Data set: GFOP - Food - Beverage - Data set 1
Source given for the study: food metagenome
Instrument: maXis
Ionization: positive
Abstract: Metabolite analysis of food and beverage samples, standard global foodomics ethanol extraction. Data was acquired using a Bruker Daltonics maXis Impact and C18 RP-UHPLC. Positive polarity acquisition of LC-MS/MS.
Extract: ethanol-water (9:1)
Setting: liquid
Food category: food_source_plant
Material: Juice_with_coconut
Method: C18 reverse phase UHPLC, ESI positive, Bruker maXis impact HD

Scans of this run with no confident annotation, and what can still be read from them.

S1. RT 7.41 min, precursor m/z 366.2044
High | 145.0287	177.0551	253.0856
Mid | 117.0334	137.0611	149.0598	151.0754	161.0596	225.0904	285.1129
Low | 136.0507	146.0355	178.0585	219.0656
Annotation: Likely Piperolein B, O=C(CCCCCCC=Cc1ccc2c(c1)OCO2)N1CCCCC1 (C21H29NO3, [M+Na]+). Likely class: Benzodioxoles. Another ion of the same compound would help confirm this.
Peaks:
117.0334 C8H5O+
145.0287 C9H5O2+
149.0598 C9H9O2+ (piece *C=Cc1ccc2c(c1)OCO2)
151.0754 C9H11O2+
161.0596 C10H9O2+ (piece *CC=Cc1ccc2c(c1)OCO2)
177.0551 C10H9O3+

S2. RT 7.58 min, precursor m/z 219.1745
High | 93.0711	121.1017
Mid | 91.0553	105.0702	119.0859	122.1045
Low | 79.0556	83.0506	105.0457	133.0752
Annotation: Best ion formula, uncertain: C15H23O+. The call may need more than this one scan.
Chance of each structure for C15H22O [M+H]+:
Curlone, C=C1C=CC(C(C)CC(=O)C=C(C)C)CC1 31%
none of these 69%
Peaks:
91.0553 C7H7+
105.0702 C8H9+
119.0859 C9H11+
121.1017 C9H13+ (loss of C6H10O)

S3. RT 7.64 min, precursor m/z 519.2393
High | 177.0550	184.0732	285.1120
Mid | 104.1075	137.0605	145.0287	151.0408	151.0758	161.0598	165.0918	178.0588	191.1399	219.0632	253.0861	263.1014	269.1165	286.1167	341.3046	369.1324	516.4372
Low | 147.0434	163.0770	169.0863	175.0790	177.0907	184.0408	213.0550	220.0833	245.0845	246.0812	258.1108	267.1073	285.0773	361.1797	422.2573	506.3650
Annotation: By mass alone: 165.0918 C10H13O2+, 151.0758 C9H11O2+, 137.0605 C8H9O2+, 104.1075 C5H14NO+. Possible markers: 104.1075 (choline). Formula: undetermined. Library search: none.

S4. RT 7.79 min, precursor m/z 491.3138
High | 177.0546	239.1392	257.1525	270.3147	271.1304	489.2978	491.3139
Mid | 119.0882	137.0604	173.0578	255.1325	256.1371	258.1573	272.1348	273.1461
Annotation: Best ion formula, uncertain: C30H44NaO4+.
Peaks:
137.0604 C8H9O2+
173.0578 C9H10NaO2+
177.0546 C10H9O3+
257.1525 C15H22NaO2+
271.1304 C15H20NaO3+
273.1461 C15H22NaO3+
491.3139 C30H44NaO4+ (precursor)

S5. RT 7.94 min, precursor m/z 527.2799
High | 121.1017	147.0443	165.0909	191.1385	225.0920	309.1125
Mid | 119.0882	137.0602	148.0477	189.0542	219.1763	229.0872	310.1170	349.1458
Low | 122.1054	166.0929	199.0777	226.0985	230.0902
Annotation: By mass alone: 137.0602 C8H9O2+, 121.1017 C9H13+. Formula: undetermined. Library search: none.

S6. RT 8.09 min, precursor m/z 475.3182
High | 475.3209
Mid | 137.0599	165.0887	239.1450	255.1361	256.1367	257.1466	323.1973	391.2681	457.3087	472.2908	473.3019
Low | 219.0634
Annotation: Best ion formula, uncertain: C27H48KO4+. Another ion of the same compound would help confirm this.

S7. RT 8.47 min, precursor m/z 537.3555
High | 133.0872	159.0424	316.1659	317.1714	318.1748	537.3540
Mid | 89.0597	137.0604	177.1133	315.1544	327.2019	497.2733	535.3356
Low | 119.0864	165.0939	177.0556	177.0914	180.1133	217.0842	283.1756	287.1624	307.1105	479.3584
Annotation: Best ion formula, uncertain: C32H50NaO5+.
Peaks:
119.0864 C9H11+
137.0604 C8H9O2+
159.0424 C8H8NaO2+
177.0556 C10H9O3+
177.0914 C11H13O2+
316.1659 C17H25NaO4+•
537.3540 C32H50NaO5+ (precursor)

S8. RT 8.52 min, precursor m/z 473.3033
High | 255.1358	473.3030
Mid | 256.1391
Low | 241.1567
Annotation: Best ion formula, uncertain: C30H42NaO3+.
Peaks:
241.1567 C15H22NaO+
255.1358 C15H20NaO2+
473.3030 C30H42NaO3+ (precursor)

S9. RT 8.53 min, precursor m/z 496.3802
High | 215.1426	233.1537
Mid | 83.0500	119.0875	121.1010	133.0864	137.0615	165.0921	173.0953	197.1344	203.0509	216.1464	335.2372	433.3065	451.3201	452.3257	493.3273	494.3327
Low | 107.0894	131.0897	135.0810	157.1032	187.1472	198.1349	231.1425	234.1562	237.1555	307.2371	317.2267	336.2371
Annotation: By mass alone: 133.0864 C6H13O3+, 121.1010 C9H13+. Formula: undetermined. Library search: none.

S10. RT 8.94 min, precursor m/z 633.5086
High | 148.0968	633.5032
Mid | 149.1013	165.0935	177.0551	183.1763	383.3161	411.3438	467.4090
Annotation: Best ion formula, uncertain: C37H70NaO6+. This scan alone may not settle the call.

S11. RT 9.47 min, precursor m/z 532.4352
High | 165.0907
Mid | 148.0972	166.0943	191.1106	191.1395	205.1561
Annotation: Best ion formula, uncertain: C33H58NO4+. Likely class: Prenol lipids.
Peaks:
148.0972 C6H14NO3+
165.0907 C10H13O2+

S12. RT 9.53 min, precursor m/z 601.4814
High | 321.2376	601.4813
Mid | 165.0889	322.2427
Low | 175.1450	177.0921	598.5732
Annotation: Best ion formula, uncertain: C36H66NaO5+. This scan alone may not settle the call.

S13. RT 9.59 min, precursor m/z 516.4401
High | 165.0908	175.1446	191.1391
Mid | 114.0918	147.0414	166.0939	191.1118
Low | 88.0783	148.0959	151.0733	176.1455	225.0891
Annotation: By mass alone: 114.0918 C6H12NO+. Tentative formulas, best first: C33H58NO3+ 0.20. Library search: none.

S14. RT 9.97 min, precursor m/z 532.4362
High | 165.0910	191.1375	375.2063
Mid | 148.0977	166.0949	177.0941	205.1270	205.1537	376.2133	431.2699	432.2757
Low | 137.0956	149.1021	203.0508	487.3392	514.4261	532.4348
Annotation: Best ion formula, uncertain: C33H58NO4+. Much of the strong signal is not assigned to this ion.

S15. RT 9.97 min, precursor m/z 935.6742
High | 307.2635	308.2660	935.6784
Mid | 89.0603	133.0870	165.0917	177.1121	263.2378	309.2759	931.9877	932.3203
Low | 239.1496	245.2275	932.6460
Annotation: By mass alone: 165.0917 C10H13O2+, 89.0603 C4H9O2+. Formula: undetermined. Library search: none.

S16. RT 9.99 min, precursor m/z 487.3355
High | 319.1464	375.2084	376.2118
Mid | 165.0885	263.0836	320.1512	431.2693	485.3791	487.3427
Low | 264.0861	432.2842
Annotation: Ion C30H48O3P+, likely [M+H]+ of C30H47O3P; structure open. Likely class: Benzene and substituted derivatives. This scan alone may not settle the call.
Chance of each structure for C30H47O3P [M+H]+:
CCP(=O)(Oc1ccc(C(C)(C)C)cc1C(C)(C)C)Oc1ccc(C(C)(C)C)cc1C(C)(C)C (in silico) 8%
bis(2,4-ditert-butylphenyl) ethyl phosphite, CCOP(Oc1ccc(C(C)(C)C)cc1C(C)(C)C)Oc1ccc(C(C)(C)C)cc1C(C)(C)C 4%
none of these 88%
Peaks:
263.0836 C14H16O3P+
319.1464 C18H24O3P+
375.2084 C22H32O3P+
